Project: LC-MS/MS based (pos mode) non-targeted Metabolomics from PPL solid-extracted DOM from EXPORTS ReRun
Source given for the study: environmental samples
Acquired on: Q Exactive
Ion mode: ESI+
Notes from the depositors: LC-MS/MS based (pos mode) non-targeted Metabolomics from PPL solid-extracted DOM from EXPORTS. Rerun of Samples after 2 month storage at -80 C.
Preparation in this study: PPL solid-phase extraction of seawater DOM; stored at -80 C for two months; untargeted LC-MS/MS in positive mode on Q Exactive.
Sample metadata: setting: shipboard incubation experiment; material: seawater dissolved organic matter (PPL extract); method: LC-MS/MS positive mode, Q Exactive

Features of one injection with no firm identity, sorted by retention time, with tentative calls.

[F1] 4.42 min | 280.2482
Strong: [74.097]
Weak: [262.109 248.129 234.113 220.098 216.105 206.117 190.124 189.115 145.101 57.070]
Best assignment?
Ion formula probably C14H34NO4+. This ion alone may not settle the call. (p = 0.63).
Peaks:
- 57.070 C4H9+
- 74.097 C4H12N+

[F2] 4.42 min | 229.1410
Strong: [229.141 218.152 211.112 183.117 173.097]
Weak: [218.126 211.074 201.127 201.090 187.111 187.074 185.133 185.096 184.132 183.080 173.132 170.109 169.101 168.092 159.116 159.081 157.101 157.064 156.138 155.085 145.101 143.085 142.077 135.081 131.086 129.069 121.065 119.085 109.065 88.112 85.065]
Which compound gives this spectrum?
Ion formula C10H22NaO4+; adduct and structure open. This ion alone may not settle the call. Some main peaks are unassigned, so the spectrum may be mixed.

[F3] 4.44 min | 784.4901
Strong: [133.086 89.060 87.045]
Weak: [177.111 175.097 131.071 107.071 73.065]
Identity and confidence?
[M+NH4]+ of C34H70O18, probably HO-PEG17-OH, OCCOCCOCCOCCOCCOCCOCCOCCOCCOCCOCCOCCOCCOCCOCCOCCOCCO. (p = 0.87).
Peaks:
- 87.045 C4H7O2+
- 89.060 C4H9O2+ from *CCOCCO
- 133.086 C6H13O3+ from *CCOCCOCCO
Candidates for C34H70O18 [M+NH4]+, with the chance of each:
- 87% HO-PEG17-OH, OCCOCCOCCOCCOCCOCCOCCOCCOCCOCCOCCOCCOCCOCCOCCOCCOCCO
- 13% other

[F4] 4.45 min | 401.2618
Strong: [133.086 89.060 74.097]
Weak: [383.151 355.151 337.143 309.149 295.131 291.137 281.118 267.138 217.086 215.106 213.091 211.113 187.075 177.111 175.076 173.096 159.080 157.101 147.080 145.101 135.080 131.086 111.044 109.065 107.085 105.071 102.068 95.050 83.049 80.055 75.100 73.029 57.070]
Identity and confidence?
By mass alone: 159.080 C11H11O+, 157.101 C12H13+, 145.101 C11H13+, 133.086 C6H13O3+, 131.086 C10H11+, 111.044 C6H7O2+, 109.065 C7H9O+, 107.085 C8H11+, 105.071 C8H9+, 89.060 C4H9O2+, 83.049 C5H7O+, 74.097 C4H12N+, 73.029 C3H5O2+, 57.070 C4H9+. Often a marker: 133.086 (polyethylene glycol unit), 89.060 (polyethylene glycol unit); isomers are possible.

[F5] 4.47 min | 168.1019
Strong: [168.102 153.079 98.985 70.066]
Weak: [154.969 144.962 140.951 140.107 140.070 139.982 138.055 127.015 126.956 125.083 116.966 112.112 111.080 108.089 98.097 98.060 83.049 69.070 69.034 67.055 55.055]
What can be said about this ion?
Ion formula C9H14NO2+; adduct and structure open. (p = 0.99).
Peaks:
- 55.055 C4H7+
- 69.034 C4H5O+
- 69.070 C5H9+
- 70.066 C4H8N+
- 83.049 C5H7O+
- 98.060 C5H8NO+
- 98.097 C6H12N+
- 111.080 C7H11O+
- 112.112 C7H14N+
- 138.055 C7H8NO2+
- 140.070 C7H10NO2+
- 140.107 C8H14NO+
- 153.079 C8H11NO2+•
- 168.102 C9H14NO2+ (precursor)

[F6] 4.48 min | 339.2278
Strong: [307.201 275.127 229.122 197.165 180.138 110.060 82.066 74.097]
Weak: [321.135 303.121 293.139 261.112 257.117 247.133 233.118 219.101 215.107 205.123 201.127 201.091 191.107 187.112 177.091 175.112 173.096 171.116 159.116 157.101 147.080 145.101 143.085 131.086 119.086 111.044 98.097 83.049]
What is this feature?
Ion C18H31N2O4+, likely [M+H]+ of C18H30N2O4; structure open. (p = 0.82).
Peaks:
- 74.097 C4H12N+
- 82.066 C5H8N+
- 83.049 C5H7O+
- 98.097 C6H12N+
- 110.060 C6H8NO+
- 111.044 C6H7O2+
- 119.086 C9H11+
- 131.086 C10H11+
- 143.085 C11H11+
- 145.101 C11H13+
- 147.080 C10H11O+
- 157.101 C12H13+
- 159.116 C12H15+
- 171.116 C13H15+
- 173.096 C12H13O+
- 175.112 C12H15O+
- 177.091 C11H13O2+
- 180.138 C11H18NO+
- 191.107 C12H15O2+
- 197.165 C11H21N2O+
- 205.123 C13H17O2+
- 247.133 C15H19O3+

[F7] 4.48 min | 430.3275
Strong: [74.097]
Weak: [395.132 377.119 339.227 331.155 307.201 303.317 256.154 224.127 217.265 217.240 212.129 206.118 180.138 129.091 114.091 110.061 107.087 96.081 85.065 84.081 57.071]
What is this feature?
By mass alone: 110.061 C6H8NO+, 85.065 C5H9O+, 74.097 C4H12N+, 57.071 C4H9+. Tentative formulas, best first: C22H44N3O5+ (57% of fragment height).

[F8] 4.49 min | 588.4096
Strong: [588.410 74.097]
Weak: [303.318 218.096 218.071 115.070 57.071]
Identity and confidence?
Ion C30H55N5NaO5+, likely [M+Na]+ of C30H55N5O5; structure open. This ion alone may not settle the call. (p = 0.89).
Peaks:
- 57.071 C4H9+
- 74.097 C4H12N+
- 218.096 C16H12N+
- 588.410 C30H55N5NaO5+ (precursor)

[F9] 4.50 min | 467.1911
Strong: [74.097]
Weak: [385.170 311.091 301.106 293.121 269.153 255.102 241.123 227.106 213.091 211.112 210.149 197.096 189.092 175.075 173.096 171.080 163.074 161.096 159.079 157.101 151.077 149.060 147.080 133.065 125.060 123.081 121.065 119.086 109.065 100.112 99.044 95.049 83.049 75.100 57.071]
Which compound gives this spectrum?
Ion formula probably C23H31O10+. Some main peaks are unassigned, so the spectrum may be mixed.

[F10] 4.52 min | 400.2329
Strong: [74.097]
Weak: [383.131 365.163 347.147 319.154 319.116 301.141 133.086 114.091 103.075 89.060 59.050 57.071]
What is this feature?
Ion formula probably C20H34NO7+. A better scan would help confirm this. (p = 0.78).
Peaks:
- 57.071 C4H9+
- 59.050 C3H7O+
- 89.060 C4H9O2+
- 133.086 C6H13O3+

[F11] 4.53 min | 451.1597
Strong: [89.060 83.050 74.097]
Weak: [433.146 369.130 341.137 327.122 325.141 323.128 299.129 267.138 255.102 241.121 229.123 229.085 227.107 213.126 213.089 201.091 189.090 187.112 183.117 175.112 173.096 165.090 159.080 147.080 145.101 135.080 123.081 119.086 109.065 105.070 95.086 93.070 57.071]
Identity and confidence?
Ion formula probably C22H27O10+.

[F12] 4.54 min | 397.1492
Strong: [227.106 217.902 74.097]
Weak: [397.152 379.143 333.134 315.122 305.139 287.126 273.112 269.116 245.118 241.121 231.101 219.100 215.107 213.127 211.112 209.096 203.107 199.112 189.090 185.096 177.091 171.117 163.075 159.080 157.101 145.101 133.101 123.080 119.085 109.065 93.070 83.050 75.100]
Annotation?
Ion C19H25O9+, likely [M+H]+ of C19H24O9; structure open.

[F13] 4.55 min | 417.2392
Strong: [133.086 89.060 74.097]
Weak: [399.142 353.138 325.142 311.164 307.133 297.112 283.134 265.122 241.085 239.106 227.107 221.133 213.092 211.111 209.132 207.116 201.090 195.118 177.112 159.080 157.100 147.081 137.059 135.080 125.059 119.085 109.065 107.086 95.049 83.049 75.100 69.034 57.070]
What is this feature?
By mass alone: 147.081 C10H11O+, 109.065 C7H9O+, 107.086 C8H11+, 95.049 C6H7O+, 89.060 C4H9O2+, 83.049 C5H7O+, 74.097 C4H12N+, 69.034 C4H5O+, 57.070 C4H9+. Often a marker: 89.060 (polyethylene glycol unit); isomers are possible.

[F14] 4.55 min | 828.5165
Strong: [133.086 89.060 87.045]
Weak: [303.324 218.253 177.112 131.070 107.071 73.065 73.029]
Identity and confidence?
[M+NH4]+ of C36H74O19; best candidate, uncertain: OCCOCCOCCOCCOCCOCCOCCOCCOCCOCCOCCOCCOCCOCCOCCOCCOCCOCCO. Likely class: Organooxygen compounds. (p = 0.69).
Peaks:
- 73.065 C4H9O+
- 87.045 C4H7O2+
- 89.060 C4H9O2+
- 133.086 C6H13O3+
- 177.112 C8H17O4+
Candidates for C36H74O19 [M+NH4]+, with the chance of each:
- 69% OCCOCCOCCOCCOCCOCCOCCOCCOCCOCCOCCOCCOCCOCCOCCOCCOCCOCCO
- 31% other

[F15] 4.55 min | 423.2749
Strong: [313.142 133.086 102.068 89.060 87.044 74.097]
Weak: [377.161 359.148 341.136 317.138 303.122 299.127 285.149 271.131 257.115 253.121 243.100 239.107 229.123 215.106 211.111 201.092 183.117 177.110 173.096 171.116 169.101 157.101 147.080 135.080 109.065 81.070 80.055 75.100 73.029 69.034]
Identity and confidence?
By mass alone: 133.086 C6H13O3+, 109.065 C7H9O+, 89.060 C4H9O2+, 87.044 C4H7O2+, 81.070 C6H9+, 74.097 C4H12N+, 73.029 C3H5O2+, 69.034 C4H5O+. Often a marker: 133.086 (polyethylene glycol unit), 89.060 (polyethylene glycol unit); isomers are possible.

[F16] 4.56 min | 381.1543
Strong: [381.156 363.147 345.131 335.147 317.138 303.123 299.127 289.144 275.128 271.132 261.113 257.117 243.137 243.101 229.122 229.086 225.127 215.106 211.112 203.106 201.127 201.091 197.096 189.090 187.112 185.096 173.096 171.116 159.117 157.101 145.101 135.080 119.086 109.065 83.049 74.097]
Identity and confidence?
Ion C19H25O8+, likely [M+H]+ of C19H24O8; structure open. (p = 0.97).
Peaks:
- 83.049 C5H7O+
- 109.065 C7H9O+
- 119.086 C9H11+
- 135.080 C9H11O+
- 145.101 C11H13+
- 157.101 C12H13+
- 159.117 C12H15+
- 171.116 C13H15+
- 173.096 C12H13O+
- 185.096 C13H13O+
- 187.112 C13H15O+
- 189.090 C12H13O2+
- 197.096 C14H13O+
- 201.091 C13H13O2+
- 201.127 C14H17O+
- 203.106 C13H15O2+
- 211.112 C15H15O+
- 229.086 C14H13O3+
- 229.122 C15H17O2+
- 261.113 C15H17O4+
- 275.128 C16H19O4+
- 289.144 C17H21O4+
- 303.123 C17H19O5+
- 381.156 C19H25O8+ (precursor)
